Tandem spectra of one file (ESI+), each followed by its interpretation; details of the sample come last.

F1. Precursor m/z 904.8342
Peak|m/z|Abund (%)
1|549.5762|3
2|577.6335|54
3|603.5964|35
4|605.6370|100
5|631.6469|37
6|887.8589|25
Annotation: Composition C57H110NO6+; not identified further. This scan alone may not settle the call. tR 1716 s.

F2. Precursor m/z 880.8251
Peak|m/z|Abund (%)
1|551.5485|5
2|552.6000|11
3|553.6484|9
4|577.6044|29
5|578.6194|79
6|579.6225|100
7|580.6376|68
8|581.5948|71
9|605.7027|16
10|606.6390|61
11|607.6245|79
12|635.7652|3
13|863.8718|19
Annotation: Ion formula probably C55H108NO6+. What was isolated is the M+2 isotope of that ion. tR 1720 s.

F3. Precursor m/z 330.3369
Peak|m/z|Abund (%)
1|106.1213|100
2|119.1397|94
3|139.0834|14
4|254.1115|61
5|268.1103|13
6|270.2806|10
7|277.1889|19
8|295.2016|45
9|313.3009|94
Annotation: Ion formula probably C20H44NO2+. Some main peaks are unassigned, so the spectrum may be mixed. tR 1722 s.

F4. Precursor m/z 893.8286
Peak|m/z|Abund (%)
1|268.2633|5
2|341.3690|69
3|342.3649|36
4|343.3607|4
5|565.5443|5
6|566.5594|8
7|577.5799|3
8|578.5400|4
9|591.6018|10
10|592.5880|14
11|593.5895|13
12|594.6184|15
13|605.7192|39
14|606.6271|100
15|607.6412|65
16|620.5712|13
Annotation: Ion formula probably C55H109N2O6+. This ion alone may not settle the call. tR 1724 s.

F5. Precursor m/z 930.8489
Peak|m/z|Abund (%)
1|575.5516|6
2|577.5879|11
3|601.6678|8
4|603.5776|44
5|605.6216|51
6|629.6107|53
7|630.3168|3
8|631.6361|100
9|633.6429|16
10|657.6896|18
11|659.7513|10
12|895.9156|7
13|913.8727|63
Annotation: Ion formula probably C59H112NO6+. tR 1726 s.

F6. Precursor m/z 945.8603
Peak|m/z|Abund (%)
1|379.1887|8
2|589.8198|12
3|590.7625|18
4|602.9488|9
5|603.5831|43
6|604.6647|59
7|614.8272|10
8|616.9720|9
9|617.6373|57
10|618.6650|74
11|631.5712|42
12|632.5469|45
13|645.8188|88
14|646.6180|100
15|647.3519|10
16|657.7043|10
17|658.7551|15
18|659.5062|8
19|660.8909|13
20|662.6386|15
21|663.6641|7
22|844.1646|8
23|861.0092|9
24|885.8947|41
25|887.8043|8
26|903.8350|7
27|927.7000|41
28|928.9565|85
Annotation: Ion formula probably C59H113N2O6+. This ion alone may not settle the call. tR 1727 s.

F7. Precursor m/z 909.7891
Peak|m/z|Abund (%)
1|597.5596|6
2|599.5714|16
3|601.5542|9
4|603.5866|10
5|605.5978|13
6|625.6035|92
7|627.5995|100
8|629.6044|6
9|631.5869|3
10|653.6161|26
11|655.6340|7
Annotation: Composition C57H106NaO6+; not identified further. This scan alone may not settle the call. tR 1727 s.

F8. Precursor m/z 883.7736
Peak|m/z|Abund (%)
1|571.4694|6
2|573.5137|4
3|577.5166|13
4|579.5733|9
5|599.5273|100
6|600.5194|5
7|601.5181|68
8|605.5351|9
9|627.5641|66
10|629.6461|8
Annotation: C55H104NaO6+; most likely C55H104O6 as [M+Na]+. No structure assigned. This scan alone may not settle the call. Estimated probability 0.92. tR 1729 s.
Annotated peaks: 571.4694 = C35H64NaO4+; 577.5166 = C35H70NaO4+; 579.5733 = C38H75O3+; 599.5273 = C36H71O6+

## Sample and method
Source: Homo sapiens
MS platform: LTQ Orbitrap Velos
Preparation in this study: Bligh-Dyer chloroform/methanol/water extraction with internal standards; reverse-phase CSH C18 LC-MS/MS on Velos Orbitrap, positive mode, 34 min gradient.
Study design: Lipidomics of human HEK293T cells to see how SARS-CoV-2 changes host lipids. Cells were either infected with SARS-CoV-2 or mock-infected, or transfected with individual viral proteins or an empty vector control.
Time: 48 h
Strain: HEK293T
Material: cells
Dataset: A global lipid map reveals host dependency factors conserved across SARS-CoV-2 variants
